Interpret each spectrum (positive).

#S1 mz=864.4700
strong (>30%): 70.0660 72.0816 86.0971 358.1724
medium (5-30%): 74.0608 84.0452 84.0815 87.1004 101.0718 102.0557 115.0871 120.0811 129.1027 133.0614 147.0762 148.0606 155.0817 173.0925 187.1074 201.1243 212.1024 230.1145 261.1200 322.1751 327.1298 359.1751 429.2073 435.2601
Fragments with one fitting formula: 173.0925 C7H13N2O3+, 147.0762 C5H11N2O3+, 129.1027 C6H13N2O+, 115.0871 C5H11N2O+, 102.0557 C4H8NO2+, 101.0718 C4H9N2O+, 86.0971 C5H12N+, 84.0815 C5H10N+, 84.0452 C4H6NO+, 74.0608 C3H8NO+, 72.0816 C4H10N+, 70.0660 C4H8N+. RT 7.8 min.

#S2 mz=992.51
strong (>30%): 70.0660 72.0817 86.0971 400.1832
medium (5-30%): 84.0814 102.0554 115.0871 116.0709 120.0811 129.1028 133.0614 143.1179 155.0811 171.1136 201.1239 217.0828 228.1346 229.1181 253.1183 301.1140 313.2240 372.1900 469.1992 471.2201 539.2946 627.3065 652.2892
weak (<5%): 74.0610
Fragments with one fitting formula: 171.1136 C8H15N2O2+, 129.1028 C6H13N2O+, 116.0709 C5H10NO2+, 115.0871 C5H11N2O+, 102.0554 C4H8NO2+, 86.0971 C5H12N+, 84.0814 C5H10N+, 72.0817 C4H10N+, 70.0660 C4H8N+. RT 7.8 min.

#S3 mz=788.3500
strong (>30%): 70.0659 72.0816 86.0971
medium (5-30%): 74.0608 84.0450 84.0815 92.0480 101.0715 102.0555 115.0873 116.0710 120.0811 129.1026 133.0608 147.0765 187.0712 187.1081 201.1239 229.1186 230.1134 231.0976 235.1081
Fragments with one fitting formula: 147.0765 C5H11N2O3+, 129.1026 C6H13N2O+, 116.0710 C5H10NO2+, 115.0873 C5H11N2O+, 102.0555 C4H8NO2+, 101.0715 C4H9N2O+, 86.0971 C5H12N+, 84.0815 C5H10N+, 84.0450 C4H6NO+, 74.0608 C3H8NO+, 72.0816 C4H10N+, 70.0659 C4H8N+. RT 7.8 min.

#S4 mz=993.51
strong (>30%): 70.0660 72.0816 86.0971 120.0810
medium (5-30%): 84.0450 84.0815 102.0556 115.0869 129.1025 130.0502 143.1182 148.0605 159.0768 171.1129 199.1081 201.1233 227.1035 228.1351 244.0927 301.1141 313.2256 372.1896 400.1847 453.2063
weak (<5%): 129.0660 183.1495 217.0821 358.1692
Fragments with one fitting formula: 159.0768 C6H11N2O3+, 143.1182 C7H15N2O+, 130.0502 C5H8NO3+, 129.1025 C6H13N2O+, 115.0869 C5H11N2O+, 102.0556 C4H8NO2+, 86.0971 C5H12N+, 84.0815 C5H10N+, 84.0450 C4H6NO+, 72.0816 C4H10N+, 70.0660 C4H8N+. RT 7.8 min.

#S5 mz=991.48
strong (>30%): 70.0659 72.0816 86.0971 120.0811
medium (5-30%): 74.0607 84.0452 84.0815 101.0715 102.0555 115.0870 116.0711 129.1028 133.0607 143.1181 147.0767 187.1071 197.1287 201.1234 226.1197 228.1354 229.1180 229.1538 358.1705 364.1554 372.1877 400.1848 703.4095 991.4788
Fragments with one fitting formula: 147.0767 C5H11N2O3+, 129.1028 C6H13N2O+, 116.0711 C5H10NO2+, 115.0870 C5H11N2O+, 102.0555 C4H8NO2+, 101.0715 C4H9N2O+, 86.0971 C5H12N+, 84.0815 C5H10N+, 84.0452 C4H6NO+, 74.0607 C3H8NO+, 72.0816 C4H10N+, 70.0659 C4H8N+. RT 7.8 min.

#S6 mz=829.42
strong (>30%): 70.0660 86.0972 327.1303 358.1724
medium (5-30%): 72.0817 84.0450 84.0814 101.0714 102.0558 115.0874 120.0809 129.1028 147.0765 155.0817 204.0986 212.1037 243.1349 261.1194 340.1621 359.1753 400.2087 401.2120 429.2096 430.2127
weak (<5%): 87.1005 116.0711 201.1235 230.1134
Fragments with one fitting formula: 147.0765 C5H11N2O3+, 129.1028 C6H13N2O+, 115.0874 C5H11N2O+, 102.0558 C4H8NO2+, 101.0714 C4H9N2O+, 86.0972 C5H12N+, 84.0814 C5H10N+, 84.0450 C4H6NO+, 72.0817 C4H10N+, 70.0660 C4H8N+. RT 7.8 min.

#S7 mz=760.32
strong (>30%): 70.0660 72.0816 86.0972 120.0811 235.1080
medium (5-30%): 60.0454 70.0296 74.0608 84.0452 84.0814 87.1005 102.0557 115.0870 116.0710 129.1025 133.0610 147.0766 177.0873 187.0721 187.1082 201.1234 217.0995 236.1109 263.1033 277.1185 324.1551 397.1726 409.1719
Fragments with one fitting formula: 147.0766 C5H11N2O3+, 129.1025 C6H13N2O+, 116.0710 C5H10NO2+, 115.0870 C5H11N2O+, 102.0557 C4H8NO2+, 86.0972 C5H12N+, 84.0814 C5H10N+, 84.0452 C4H6NO+, 74.0608 C3H8NO+, 72.0816 C4H10N+, 70.0660 C4H8N+, 70.0296 C3H4NO+. RT 7.8 min.

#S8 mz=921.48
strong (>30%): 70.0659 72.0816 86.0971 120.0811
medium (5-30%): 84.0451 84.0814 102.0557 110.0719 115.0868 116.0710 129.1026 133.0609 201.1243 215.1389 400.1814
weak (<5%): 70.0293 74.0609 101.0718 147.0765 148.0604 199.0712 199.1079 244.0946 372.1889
Fragments with one fitting formula: 129.1026 C6H13N2O+, 116.0710 C5H10NO2+, 115.0868 C5H11N2O+, 102.0557 C4H8NO2+, 86.0971 C5H12N+, 84.0814 C5H10N+, 84.0451 C4H6NO+, 72.0816 C4H10N+, 70.0659 C4H8N+. RT 7.8 min.

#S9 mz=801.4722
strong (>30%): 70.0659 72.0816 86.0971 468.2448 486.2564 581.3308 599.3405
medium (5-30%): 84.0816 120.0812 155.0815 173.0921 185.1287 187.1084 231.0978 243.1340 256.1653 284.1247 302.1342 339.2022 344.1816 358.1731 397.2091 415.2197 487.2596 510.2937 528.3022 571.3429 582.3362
Fragments with one fitting formula: 173.0921 C7H13N2O3+, 86.0971 C5H12N+, 84.0816 C5H10N+, 72.0816 C4H10N+, 70.0659 C4H8N+. RT 7.8 min.

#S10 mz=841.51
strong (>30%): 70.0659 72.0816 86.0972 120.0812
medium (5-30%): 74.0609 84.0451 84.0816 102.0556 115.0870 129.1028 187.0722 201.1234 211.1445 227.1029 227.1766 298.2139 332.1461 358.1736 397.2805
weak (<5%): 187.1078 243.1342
Fragments with one fitting formula: 129.1028 C6H13N2O+, 115.0870 C5H11N2O+, 102.0556 C4H8NO2+, 86.0972 C5H12N+, 84.0816 C5H10N+, 84.0451 C4H6NO+, 74.0609 C3H8NO+, 72.0816 C4H10N+, 70.0659 C4H8N+. RT 7.8 min.

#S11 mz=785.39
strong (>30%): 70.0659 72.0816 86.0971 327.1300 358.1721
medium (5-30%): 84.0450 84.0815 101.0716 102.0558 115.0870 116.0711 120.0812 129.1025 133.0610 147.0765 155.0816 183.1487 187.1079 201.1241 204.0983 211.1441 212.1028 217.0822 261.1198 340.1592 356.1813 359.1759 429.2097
Fragments with one fitting formula: 147.0765 C5H11N2O3+, 129.1025 C6H13N2O+, 116.0711 C5H10NO2+, 115.0870 C5H11N2O+, 102.0558 C4H8NO2+, 101.0716 C4H9N2O+, 86.0971 C5H12N+, 84.0815 C5H10N+, 84.0450 C4H6NO+, 72.0816 C4H10N+, 70.0659 C4H8N+. RT 7.9 min.

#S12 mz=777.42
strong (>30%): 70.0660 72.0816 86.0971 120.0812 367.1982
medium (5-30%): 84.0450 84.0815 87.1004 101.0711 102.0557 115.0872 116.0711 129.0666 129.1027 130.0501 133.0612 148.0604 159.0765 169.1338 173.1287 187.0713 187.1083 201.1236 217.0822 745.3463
Fragments with one fitting formula: 159.0765 C6H11N2O3+, 130.0501 C5H8NO3+, 129.1027 C6H13N2O+, 129.0666 C5H9N2O2+, 116.0711 C5H10NO2+, 115.0872 C5H11N2O+, 102.0557 C4H8NO2+, 101.0711 C4H9N2O+, 86.0971 C5H12N+, 84.0815 C5H10N+, 84.0450 C4H6NO+, 72.0816 C4H10N+, 70.0660 C4H8N+. RT 7.9 min.

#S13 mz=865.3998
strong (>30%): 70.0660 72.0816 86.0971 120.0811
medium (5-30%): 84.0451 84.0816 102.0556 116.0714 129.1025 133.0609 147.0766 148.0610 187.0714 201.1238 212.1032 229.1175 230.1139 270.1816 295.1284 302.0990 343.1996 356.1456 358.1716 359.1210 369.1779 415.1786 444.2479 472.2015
Fragments with one fitting formula: 148.0610 C5H10NO4+, 147.0766 C5H11N2O3+, 129.1025 C6H13N2O+, 116.0714 C5H10NO2+, 102.0556 C4H8NO2+, 86.0971 C5H12N+, 84.0816 C5H10N+, 84.0451 C4H6NO+, 72.0816 C4H10N+, 70.0660 C4H8N+. RT 7.9 min.

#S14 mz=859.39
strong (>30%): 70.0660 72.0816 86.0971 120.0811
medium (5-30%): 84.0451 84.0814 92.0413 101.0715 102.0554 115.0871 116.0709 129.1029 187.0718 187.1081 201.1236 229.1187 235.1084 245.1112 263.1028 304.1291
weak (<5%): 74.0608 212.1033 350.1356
Fragments with one fitting formula: 129.1029 C6H13N2O+, 116.0709 C5H10NO2+, 115.0871 C5H11N2O+, 102.0554 C4H8NO2+, 101.0715 C4H9N2O+, 86.0971 C5H12N+, 84.0814 C5H10N+, 84.0451 C4H6NO+, 72.0816 C4H10N+, 70.0660 C4H8N+. RT 7.9 min.

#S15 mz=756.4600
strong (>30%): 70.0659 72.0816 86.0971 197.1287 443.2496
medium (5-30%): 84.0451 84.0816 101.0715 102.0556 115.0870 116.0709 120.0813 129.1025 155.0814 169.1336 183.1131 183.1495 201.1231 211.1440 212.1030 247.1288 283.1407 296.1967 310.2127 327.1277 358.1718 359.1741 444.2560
Fragments with one fitting formula: 129.1025 C6H13N2O+, 116.0709 C5H10NO2+, 115.0870 C5H11N2O+, 102.0556 C4H8NO2+, 101.0715 C4H9N2O+, 86.0971 C5H12N+, 84.0816 C5H10N+, 84.0451 C4H6NO+, 72.0816 C4H10N+, 70.0659 C4H8N+. RT 7.9 min.

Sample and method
Sample origin: Nostoc punctiforme
Acquired on: Q Exactive
Preparation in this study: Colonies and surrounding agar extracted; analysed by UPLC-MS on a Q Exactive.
Strain: ATCC 29133 (PCC 73102)
Genotype: wild type
Study: Nostoc punctiforme ATCC 29133
MassIVE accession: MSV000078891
